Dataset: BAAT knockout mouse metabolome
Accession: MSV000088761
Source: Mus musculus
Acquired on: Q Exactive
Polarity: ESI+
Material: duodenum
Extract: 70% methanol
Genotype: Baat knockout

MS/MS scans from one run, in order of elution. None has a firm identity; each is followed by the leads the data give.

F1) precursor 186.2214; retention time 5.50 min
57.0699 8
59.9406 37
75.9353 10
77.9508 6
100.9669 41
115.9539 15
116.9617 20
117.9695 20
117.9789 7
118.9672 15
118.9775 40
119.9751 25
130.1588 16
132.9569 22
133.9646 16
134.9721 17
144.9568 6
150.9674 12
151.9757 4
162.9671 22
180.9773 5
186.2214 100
Ion formula C12H28N+; adduct and structure open. Some main peaks are unassigned, so the spectrum may be mixed.

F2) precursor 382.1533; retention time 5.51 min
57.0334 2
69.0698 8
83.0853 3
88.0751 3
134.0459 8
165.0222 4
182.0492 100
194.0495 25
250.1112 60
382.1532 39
Likely CSc1nc(NCC=C(C)C)c2ncn(C3OC(CO)C(O)C3O)c2n1 (C16H23N5O4S, [M+H]+). Likely class: Purine nucleosides.
Ranked candidates for C16H23N5O4S [M+H]+: CSc1nc(NCC=C(C)C)c2ncn(C3OC(CO)C(O)C3O)c2n1: 0.78; something else: 0.22
Peaks: m/z 69.0698 C5H9+; m/z 134.0459 C5H4N5+; m/z 182.0492 C6H8N5S+; m/z 194.0495 C7H8N5S+; m/z 250.1112 C11H16N5S+; m/z 382.1532 precursor

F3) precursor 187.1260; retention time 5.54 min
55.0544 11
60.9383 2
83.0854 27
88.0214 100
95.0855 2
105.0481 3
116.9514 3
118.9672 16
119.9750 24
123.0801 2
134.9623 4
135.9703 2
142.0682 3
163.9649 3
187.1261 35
Likely 3-cyclohexyl-1,1-dimethylthiourea, CN(C)C(=S)NC1CCCCC1 (C9H18N2S, [M+H]+). Likely class: Thioureas.
Ranked candidates for C9H18N2S [M+H]+: 3-cyclohexyl-1,1-dimethylthiourea, CN(C)C(=S)NC1CCCCC1: 0.74; something else: 0.26
Peaks: m/z 55.0544 C4H7+; m/z 83.0854 C6H11+; m/z 88.0214 C3H6NS+ loss of C6H13N; m/z 187.1261 precursor

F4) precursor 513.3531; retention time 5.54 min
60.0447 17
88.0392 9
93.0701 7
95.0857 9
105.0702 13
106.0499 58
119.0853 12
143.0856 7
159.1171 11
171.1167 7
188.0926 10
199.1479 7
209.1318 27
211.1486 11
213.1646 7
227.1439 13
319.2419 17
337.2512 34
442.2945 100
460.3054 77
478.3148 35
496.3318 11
Likely Ser-CA, CC(CCC(=O)NC(CO)C(=O)O)C1CCC2C3C(O)CC4CC(O)CCC4(C)C3CC(O)C12C (C27H45NO7, [M+NH4]+). Likely class: Steroids and steroid derivatives.
Ranked candidates for C27H45NO7 [M+NH4]+: Ser-CA, CC(CCC(=O)NC(CO)C(=O)O)C1CCC2C3C(O)CC4CC(O)CCC4(C)C3CC(O)C12C: 0.71; something else: 0.29
Peaks: m/z 60.0447 C2H6NO+; m/z 88.0392 C3H6NO2+; m/z 93.0701 C7H9+; m/z 95.0857 C7H11+; m/z 105.0702 C8H9+; m/z 106.0499 C3H8NO3+; m/z 119.0853 C9H11+; m/z 143.0856 C11H11+; m/z 159.1171 C12H15+; m/z 171.1167 C13H15+; m/z 199.1479 C15H19+; m/z 209.1318 C16H17+; m/z 211.1486 C16H19+; m/z 319.2419 C24H31+; m/z 337.2512 C24H33O+; m/z 442.2945 C27H40NO4+ loss of H9NO3; m/z 460.3054 C27H42NO5+ loss of 2 H2O + NH3; m/z 478.3148 C27H44NO6+ loss of H2O + NH3

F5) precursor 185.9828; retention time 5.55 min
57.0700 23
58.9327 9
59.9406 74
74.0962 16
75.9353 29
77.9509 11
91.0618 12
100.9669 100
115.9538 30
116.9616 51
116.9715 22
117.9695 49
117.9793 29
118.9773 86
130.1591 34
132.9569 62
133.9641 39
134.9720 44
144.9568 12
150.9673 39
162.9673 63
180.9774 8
Likely inorganic or metal-containing ion.

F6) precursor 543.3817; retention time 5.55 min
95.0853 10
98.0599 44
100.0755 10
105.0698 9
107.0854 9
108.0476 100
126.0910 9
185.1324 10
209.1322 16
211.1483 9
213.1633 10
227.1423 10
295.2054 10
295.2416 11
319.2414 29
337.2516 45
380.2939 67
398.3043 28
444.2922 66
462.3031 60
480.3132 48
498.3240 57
C29H55N2O5S+; most likely C29H51NO5S as [M+NH4]+. No structure assigned. Likely class: Steroids and steroid derivatives.
Peaks: m/z 95.0853 C7H11+; m/z 98.0599 C5H8NO+; m/z 100.0755 C5H10NO+; m/z 105.0698 C8H9+; m/z 107.0854 C8H11+; m/z 108.0476 C3H10NOS+; m/z 126.0910 C7H12NO+; m/z 185.1324 C14H17+; m/z 211.1483 C16H19+; m/z 213.1633 C16H21+; m/z 227.1423 C16H19O+; m/z 295.2416 C22H31+; m/z 319.2414 C16H35N2O2S+; m/z 337.2516 C16H37N2O3S+; m/z 380.2939 C26H38NO+; m/z 398.3043 C26H40NO2+; m/z 444.2922 C27H42NO2S+ loss of C2H13NO3; m/z 462.3031 C27H44NO3S+ loss of C2H11NO2; m/z 480.3132 C27H46NO4S+ loss of C2H9NO; m/z 498.3240 C27H48NO5S+ loss of C2H7N

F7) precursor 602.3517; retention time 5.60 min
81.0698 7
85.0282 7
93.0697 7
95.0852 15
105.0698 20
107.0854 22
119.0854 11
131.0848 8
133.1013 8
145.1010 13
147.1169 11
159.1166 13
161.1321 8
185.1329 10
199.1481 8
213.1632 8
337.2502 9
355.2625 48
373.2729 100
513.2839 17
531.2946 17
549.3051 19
Likely Cholic acid glucuronide, CC(CCC(=O)O)C1CCC2C3C(O)CC4CC(OC5OC(C(=O)O)C(O)C(O)C5O)CCC4(C)C3CC(O)C12C or a close isomer (C30H48O11, [M+NH4]+). Likely class: Steroids and steroid derivatives.
Ranked candidates for C30H48O11 [M+NH4]+: Cholic acid glucuronide, CC(CCC(=O)O)C1CCC2C3C(O)CC4CC(OC5OC(C(=O)O)C(O)C(O)C5O)CCC4(C)C3CC(O)C12C: 0.27; hyocholate 6-O-(beta-glucuronate), CC(CCC(=O)O)C1CCC2C3C(O)C(OC4OC(C(=O)O)C(O)C(O)C4O)C4CC(O)CCC4(C)C3CCC12C: 0.05; CC(CCC(=O)O)C1CCC2C3C(OC4OC(C(=O)O)C(O)C(O)C4O)C(O)C4CC(O)CCC4(C)C3CCC12C: 0.04; something else: 0.64
Peaks: m/z 81.0698 C6H9+; m/z 85.0282 C4H5O2+; m/z 93.0697 C7H9+; m/z 95.0852 C7H11+; m/z 105.0698 C8H9+; m/z 107.0854 C8H11+; m/z 119.0854 C9H11+; m/z 131.0848 C10H11+; m/z 133.1013 C10H13+; m/z 145.1010 C11H13+; m/z 147.1169 C11H15+; m/z 159.1166 C12H15+; m/z 161.1321 C12H17+; m/z 185.1329 C14H17+; m/z 199.1481 C15H19+; m/z 213.1632 C16H21+; m/z 373.2729 C24H37O3+; m/z 513.2839 C30H41O7+ loss of H11NO4; m/z 531.2946 C30H43O8+ loss of H9NO3; m/z 549.3051 C30H45O9+ loss of 2 H2O + NH3

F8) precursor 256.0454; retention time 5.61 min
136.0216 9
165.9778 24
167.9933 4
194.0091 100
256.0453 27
Likely 2-[2-(1,3-benzothiazol-2-ylsulfanyl)ethoxy]ethanol, OCCOCCSc1nc2ccccc2s1 (C11H13NO2S2, [M+H]+). Likely class: Benzothiazoles.
Ranked candidates for C11H13NO2S2 [M+H]+: 2-[2-(1,3-benzothiazol-2-ylsulfanyl)ethoxy]ethanol, OCCOCCSc1nc2ccccc2s1: 0.79; something else: 0.21
Peaks: m/z 136.0216 C7H6NS+; m/z 165.9778 C7H4NS2+ loss of C4H10O2; m/z 167.9933 C7H6NS2+ loss of C4H8O2; m/z 194.0091 C9H8NS2+ loss of C2H6O2; m/z 256.0453 precursor

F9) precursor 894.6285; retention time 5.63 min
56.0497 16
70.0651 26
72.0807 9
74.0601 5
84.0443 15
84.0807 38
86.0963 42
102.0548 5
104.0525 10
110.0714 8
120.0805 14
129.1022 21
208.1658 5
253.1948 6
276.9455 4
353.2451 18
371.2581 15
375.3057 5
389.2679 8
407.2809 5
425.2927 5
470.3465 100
Fragments with one fitting formula: 129.1022 C6H13N2O+, 120.0805 C8H10N+, 110.0714 C5H8N3+, 86.0963 C5H12N+, 84.0807 C5H10N+, 84.0443 C4H6NO+, 74.0601 C3H8NO+, 72.0807 C4H10N+, 70.0651 C4H8N+, 56.0497 C3H6N+. Commonly read as 86.0963 (leucine or isoleucine immonium), 84.0807 (lysine or pipecolate immonium), 70.0651 (proline immonium), though other structures fit. No formula scored well. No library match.

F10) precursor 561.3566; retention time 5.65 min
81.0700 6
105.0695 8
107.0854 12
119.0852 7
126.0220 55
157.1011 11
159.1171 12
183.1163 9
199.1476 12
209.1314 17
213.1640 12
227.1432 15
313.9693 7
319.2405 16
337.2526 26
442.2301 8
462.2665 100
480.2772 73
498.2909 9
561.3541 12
C28H53N2O7S+; most likely C28H49NO7S as [M+NH4]+. No structure assigned. Likely class: Steroids and steroid derivatives.
Ranked candidates for C28H49NO7S [M+NH4]+: CCOC1CCC2(C)C(C1)CC(O)C1C2CC(O)C2(C)C(C(C)CCC(=O)NCCS(=O)(=O)O)CCC12 (in silico): 0.07; CCOC1CC2CC(O)CCC2(C)C2CC(O)C3(C)C(C(C)CCC(=O)NCCS(=O)(=O)O)CCC3C12 (in silico): 0.06; something else: 0.87
Peaks: m/z 81.0700 C6H9+; m/z 105.0695 C8H9+; m/z 107.0854 C8H11+; m/z 119.0852 C9H11+; m/z 126.0220 C2H8NO3S+; m/z 157.1011 C12H13+; m/z 159.1171 C12H15+; m/z 183.1163 C14H15+; m/z 199.1476 C15H19+; m/z 213.1640 C16H21+; m/z 227.1432 C16H19O+; m/z 319.2405 C16H35N2O2S+; m/z 337.2526 C16H37N2O3S+; m/z 462.2665 C26H40NO4S+ loss of C2H13NO3; m/z 480.2772 C26H42NO5S+ loss of C2H11NO2; m/z 561.3541 precursor

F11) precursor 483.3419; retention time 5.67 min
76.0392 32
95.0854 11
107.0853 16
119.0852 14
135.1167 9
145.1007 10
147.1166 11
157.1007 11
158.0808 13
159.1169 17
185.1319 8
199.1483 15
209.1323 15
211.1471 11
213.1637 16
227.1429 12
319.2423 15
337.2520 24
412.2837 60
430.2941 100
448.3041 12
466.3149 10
[M+NH4]+ of C26H43NO6; best candidate, uncertain: glycocholic acid, CC(CCC(=O)NCC(=O)O)C1CCC2C3C(O)CC4CC(O)CCC4(C)C3CC(O)C12C. Likely class: Steroids and steroid derivatives.
Ranked candidates for C26H43NO6 [M+NH4]+: glycocholic acid, CC(CCC(=O)NCC(=O)O)C1CCC2C3C(O)CC4CC(O)CCC4(C)C3CC(O)C12C: 0.69; glycohyocholic acid, CC(CCC(=O)NCC(=O)O)C1CCC2C3C(O)C(O)C4CC(O)CCC4(C)C3CCC12C: 0.06; CC(CCC(=O)NCC(=O)O)C1CCC2C3(O)CCC4CC(O)CCC4(C)C3CC(O)C12C: 0.03; something else: 0.22
Peaks: m/z 76.0392 C2H6NO2+; m/z 95.0854 C7H11+; m/z 107.0853 C8H11+; m/z 119.0852 C9H11+; m/z 135.1167 C10H15+; m/z 145.1007 C11H13+; m/z 147.1166 C11H15+; m/z 157.1007 C12H13+; m/z 158.0808 C7H12NO3+; m/z 159.1169 C12H15+; m/z 185.1319 C14H17+; m/z 199.1483 C15H19+; m/z 209.1323 C16H17+; m/z 211.1471 C16H19+; m/z 213.1637 C16H21+; m/z 227.1429 C16H19O+; m/z 319.2423 C24H31+; m/z 337.2520 C24H33O+; m/z 412.2837 C26H38NO3+ loss of H9NO3; m/z 430.2941 C26H40NO4+ loss of 2 H2O + NH3; m/z 448.3041 C26H42NO5+ loss of H2O + NH3; m/z 466.3149 C26H44NO6+ loss of NH3

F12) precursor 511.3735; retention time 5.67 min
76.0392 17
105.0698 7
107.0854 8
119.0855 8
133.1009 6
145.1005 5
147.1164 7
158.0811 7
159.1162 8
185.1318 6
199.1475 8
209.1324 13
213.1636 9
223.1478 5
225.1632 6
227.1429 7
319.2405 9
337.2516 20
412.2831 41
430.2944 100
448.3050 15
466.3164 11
C28H51N2O6+; most likely C28H47NO6 as [M+NH4]+. No structure assigned. Likely class: Steroids and steroid derivatives.
Ranked candidates for C28H47NO6 [M+NH4]+: CC(CCC(=O)NCCCC(=O)O)C1CCC2C3C(O)CC4CC(O)CCC4(C)C3CC(O)C12C (in silico): 0.09; CCOC(=O)CNC(=O)CCC(C)C1CCC2C3C(O)CC4CC(O)CCC4(C)C3CC(O)C12C: 0.08; CCC1C(O)C2C3CCC(C(C)CCC(=O)NCC(=O)O)C3(C)CC(O)C2C2(C)CCC(O)CC12: 0.03; something else: 0.80
Peaks: m/z 76.0392 C2H6NO2+; m/z 105.0698 C8H9+; m/z 107.0854 C8H11+; m/z 119.0855 C9H11+; m/z 133.1009 C10H13+; m/z 145.1005 C11H13+; m/z 147.1164 C11H15+; m/z 158.0811 C7H12NO3+; m/z 159.1162 C12H15+; m/z 185.1318 C14H17+; m/z 199.1475 C15H19+; m/z 209.1324 C16H17+; m/z 213.1636 C16H21+; m/z 223.1478 C17H19+; m/z 225.1632 C17H21+; m/z 227.1429 C16H19O+; m/z 412.2831 C26H38NO3+ loss of C2H13NO3; m/z 430.2944 C26H40NO4+ loss of C2H11NO2; m/z 448.3050 C26H42NO5+ loss of C2H9NO; m/z 466.3164 C26H44NO6+ loss of C2H7N

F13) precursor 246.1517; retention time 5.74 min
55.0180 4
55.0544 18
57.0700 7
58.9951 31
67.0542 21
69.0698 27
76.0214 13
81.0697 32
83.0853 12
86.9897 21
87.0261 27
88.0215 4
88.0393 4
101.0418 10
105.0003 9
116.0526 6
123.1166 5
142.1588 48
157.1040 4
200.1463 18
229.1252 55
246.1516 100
Likely 2-octyl-1,3-thiazolidine-4-carboxylic acid, CCCCCCCCC1NC(C(=O)O)CS1 (C12H23NO2S, [M+H]+). Likely class: Carboxylic acids and derivatives.
Ranked candidates for C12H23NO2S [M+H]+: 2-octyl-1,3-thiazolidine-4-carboxylic acid, CCCCCCCCC1NC(C(=O)O)CS1: 0.70; something else: 0.30
Peaks: m/z 55.0180 C3H3O+; m/z 55.0544 C4H7+; m/z 57.0700 C4H9+; m/z 58.9951 C2H3S+; m/z 67.0542 C5H7+; m/z 69.0698 C5H9+; m/z 76.0214 C2H6NS+; m/z 81.0697 C6H9+; m/z 83.0853 C6H11+; m/z 86.9897 C3H3OS+; m/z 87.0261 C4H7S+; m/z 88.0215 C3H6NS+; m/z 88.0393 C3H6NO2+; m/z 101.0418 C5H9S+; m/z 105.0003 C3H5O2S+; m/z 116.0526 C5H10NS+; m/z 123.1166 C9H15+; m/z 142.1588 C9H20N+; m/z 157.1040 C9H17S+ loss of C3H7NO2; m/z 200.1463 C11H22NS+ loss of CH2O2; m/z 229.1252 C12H21O2S+ loss of NH3; m/z 246.1516 precursor

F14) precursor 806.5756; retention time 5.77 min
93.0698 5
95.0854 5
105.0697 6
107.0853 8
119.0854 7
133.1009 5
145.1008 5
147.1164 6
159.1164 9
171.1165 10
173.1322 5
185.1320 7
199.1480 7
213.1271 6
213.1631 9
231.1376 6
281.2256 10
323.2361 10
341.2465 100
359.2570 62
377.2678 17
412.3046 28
Best ion formula, uncertain: C46H80NO10+. This ion alone may not settle the call.
Peaks: m/z 93.0698 C7H9+; m/z 95.0854 C7H11+; m/z 105.0697 C8H9+; m/z 107.0853 C8H11+; m/z 119.0854 C9H11+; m/z 133.1009 C10H13+; m/z 145.1008 C11H13+; m/z 147.1164 C11H15+; m/z 159.1164 C12H15+; m/z 171.1165 C13H15+; m/z 173.1322 C13H17+; m/z 185.1320 C14H17+; m/z 199.1480 C15H19+; m/z 213.1271 C15H17O+; m/z 213.1631 C16H21+; m/z 231.1376 C15H19O2+; m/z 281.2256 C21H29+; m/z 323.2361 C23H31O+; m/z 341.2465 C23H33O2+; m/z 359.2570 C23H35O3+; m/z 377.2678 C23H37O4+; m/z 412.3046 C23H42NO5+

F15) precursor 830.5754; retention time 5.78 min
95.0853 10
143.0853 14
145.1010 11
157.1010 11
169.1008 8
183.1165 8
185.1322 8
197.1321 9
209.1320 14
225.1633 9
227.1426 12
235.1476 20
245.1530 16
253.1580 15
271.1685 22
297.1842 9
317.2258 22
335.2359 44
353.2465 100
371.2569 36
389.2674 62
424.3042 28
Likely 3-Dehydrocholic acid, CC(CCC(=O)O)C1CCC2C3C(O)CC4CC(=O)CCC4(C)C3CC(O)C12C or a close isomer (C24H38O5, [2M+NH4]+). Likely class: Steroids and steroid derivatives. This ion alone may not settle the call.
Peaks: m/z 95.0853 C7H11+; m/z 143.0853 C11H11+; m/z 145.1010 C11H13+; m/z 157.1010 C12H13+; m/z 169.1008 C13H13+; m/z 183.1165 C14H15+; m/z 185.1322 C14H17+; m/z 197.1321 C15H17+; m/z 209.1320 C16H17+; m/z 225.1633 C17H21+; m/z 227.1426 C16H19O+; m/z 235.1476 C18H19+; m/z 245.1530 C16H21O2+; m/z 253.1580 C18H21O+; m/z 271.1685 C18H23O2+; m/z 297.1842 C20H25O2+; m/z 317.2258 C24H29+; m/z 335.2359 C24H31O+; m/z 353.2465 C24H33O2+; m/z 371.2569 C24H35O3+; m/z 389.2674 C24H37O4+; m/z 424.3042 C24H42NO5+
